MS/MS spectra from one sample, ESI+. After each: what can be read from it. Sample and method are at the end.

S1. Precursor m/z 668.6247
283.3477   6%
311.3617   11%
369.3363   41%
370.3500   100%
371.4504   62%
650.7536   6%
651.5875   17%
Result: Best ion formula, uncertain: C45H80NO2+. What was isolated is the M+2 isotope of that ion. RT 1723 s.

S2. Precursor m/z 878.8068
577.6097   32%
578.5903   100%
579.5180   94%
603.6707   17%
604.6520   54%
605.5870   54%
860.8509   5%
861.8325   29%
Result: Best ion formula, uncertain: C55H106NO6+. What was isolated is the M+2 isotope of that ion. RT 1692 s.

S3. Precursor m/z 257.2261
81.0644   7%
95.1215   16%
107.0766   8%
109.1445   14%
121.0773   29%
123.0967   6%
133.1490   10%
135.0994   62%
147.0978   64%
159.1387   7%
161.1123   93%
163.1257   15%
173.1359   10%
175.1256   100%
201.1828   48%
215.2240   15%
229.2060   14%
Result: Ion formula C19H29+; adduct and structure open. This scan alone may not settle the call. Much of the strong signal is not assigned to this ion. RT 1717 s.

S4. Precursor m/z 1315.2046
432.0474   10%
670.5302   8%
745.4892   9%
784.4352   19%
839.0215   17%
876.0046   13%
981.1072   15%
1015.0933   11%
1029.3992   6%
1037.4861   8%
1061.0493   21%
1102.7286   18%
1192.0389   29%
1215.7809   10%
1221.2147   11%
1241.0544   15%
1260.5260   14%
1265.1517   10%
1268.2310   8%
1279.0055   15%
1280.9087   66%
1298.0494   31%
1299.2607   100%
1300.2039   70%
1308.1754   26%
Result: Ion formula C90H156NO4+; adduct and structure open. Another ion of the same compound would help confirm this. Much of the strong signal is not assigned to this ion. RT 1719 s.

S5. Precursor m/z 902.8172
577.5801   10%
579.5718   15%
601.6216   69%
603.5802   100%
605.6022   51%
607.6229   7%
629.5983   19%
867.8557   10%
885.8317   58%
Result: Ion formula C57H108NO6+; adduct and structure open. This scan alone may not settle the call. RT 1710 s.

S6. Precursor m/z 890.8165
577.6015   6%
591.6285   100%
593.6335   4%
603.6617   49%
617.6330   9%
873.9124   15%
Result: Best ion formula, uncertain: C56H108NO6+. This scan alone may not settle the call. RT 1706 s.

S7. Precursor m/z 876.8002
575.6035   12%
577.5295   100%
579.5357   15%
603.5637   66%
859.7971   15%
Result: Best ion formula, uncertain: C55H106NO6+. This scan alone may not settle the call. RT 1699 s.

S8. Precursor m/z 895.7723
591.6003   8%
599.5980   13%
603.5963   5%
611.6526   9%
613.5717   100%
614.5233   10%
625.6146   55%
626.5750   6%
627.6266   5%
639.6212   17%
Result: Ion formula C56H104NaO6+; adduct and structure open. This scan alone may not settle the call. RT 1711 s.

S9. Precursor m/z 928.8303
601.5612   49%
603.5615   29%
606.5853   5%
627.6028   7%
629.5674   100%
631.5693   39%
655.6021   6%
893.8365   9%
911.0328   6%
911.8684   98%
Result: Best ion formula, uncertain: C59H110NO6+. This scan alone may not settle the call. RT 1698 s.

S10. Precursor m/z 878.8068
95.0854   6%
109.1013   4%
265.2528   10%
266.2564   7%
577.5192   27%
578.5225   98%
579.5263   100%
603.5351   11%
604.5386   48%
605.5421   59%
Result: Ion formula C55H106NO6+; adduct and structure open. What was isolated is the M+2 isotope of that ion. RT 1691 s.

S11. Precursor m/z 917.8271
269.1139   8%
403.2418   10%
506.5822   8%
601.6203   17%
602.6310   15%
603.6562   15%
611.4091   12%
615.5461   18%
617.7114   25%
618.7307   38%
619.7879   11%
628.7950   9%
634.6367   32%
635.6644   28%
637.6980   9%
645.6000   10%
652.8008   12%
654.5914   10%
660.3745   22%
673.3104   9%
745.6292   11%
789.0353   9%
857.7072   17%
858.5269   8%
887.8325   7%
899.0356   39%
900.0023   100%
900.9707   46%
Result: Best ion formula, uncertain: C57H109N2O6+. Another ion of the same compound would help confirm this. RT 1694 s.

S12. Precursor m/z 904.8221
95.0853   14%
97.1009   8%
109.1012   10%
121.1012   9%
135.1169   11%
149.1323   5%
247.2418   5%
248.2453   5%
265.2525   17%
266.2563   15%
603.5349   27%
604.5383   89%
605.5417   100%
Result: Ion formula C57H108NO6+; adduct and structure open. What was isolated is the M+2 isotope of that ion. RT 1693 s.

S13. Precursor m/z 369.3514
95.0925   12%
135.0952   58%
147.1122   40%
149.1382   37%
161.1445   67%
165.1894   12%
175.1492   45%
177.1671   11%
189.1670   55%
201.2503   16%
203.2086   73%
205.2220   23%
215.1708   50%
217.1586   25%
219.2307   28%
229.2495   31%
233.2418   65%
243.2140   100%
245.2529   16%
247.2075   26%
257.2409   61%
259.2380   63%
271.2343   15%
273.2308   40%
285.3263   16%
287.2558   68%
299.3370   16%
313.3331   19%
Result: Best ion formula, uncertain: C27H45+. This scan alone may not settle the call. Much of the strong signal is not assigned to this ion. RT 1708 s.

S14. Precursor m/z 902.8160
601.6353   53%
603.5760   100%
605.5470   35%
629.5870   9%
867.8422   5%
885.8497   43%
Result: Best ion formula, uncertain: C57H108NO6+. This scan alone may not settle the call. RT 1700 s.

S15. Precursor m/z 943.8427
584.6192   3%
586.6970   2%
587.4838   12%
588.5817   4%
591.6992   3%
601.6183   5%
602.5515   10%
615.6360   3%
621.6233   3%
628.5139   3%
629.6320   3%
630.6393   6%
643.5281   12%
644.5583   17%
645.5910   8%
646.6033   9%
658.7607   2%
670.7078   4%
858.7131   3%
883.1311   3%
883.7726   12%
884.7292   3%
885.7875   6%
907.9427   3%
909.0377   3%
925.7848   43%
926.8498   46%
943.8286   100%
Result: Best ion formula, uncertain: C59H111N2O6+. Another ion of the same compound would help confirm this. RT 1708 s.

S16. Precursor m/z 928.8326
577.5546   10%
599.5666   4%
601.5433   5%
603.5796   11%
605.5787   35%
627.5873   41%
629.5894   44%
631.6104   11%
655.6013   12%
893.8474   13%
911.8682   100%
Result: Best ion formula, uncertain: C59H110NO6+. RT 1708 s.

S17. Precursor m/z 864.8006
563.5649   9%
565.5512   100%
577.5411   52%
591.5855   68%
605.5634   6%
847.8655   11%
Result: Best ion formula, uncertain: C54H106NO6+. This scan alone may not settle the call. RT 1705 s.

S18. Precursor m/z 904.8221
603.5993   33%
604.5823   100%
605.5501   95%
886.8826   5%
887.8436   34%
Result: Ion formula C57H108NO6+; adduct and structure open. What was isolated is the M+2 isotope of that ion. RT 1694 s.

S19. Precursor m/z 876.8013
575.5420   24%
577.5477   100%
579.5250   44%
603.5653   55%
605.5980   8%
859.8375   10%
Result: Best ion formula, uncertain: C55H106NO6+. This scan alone may not settle the call. RT 1710 s.

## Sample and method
Organism: Homo sapiens
MS platform: LTQ Velos ETD
Clinical group: undiagnosed disease network participant (proband or relative)
Method: LC-MS/MS lipidomics positive mode
Material: blood plasma
Data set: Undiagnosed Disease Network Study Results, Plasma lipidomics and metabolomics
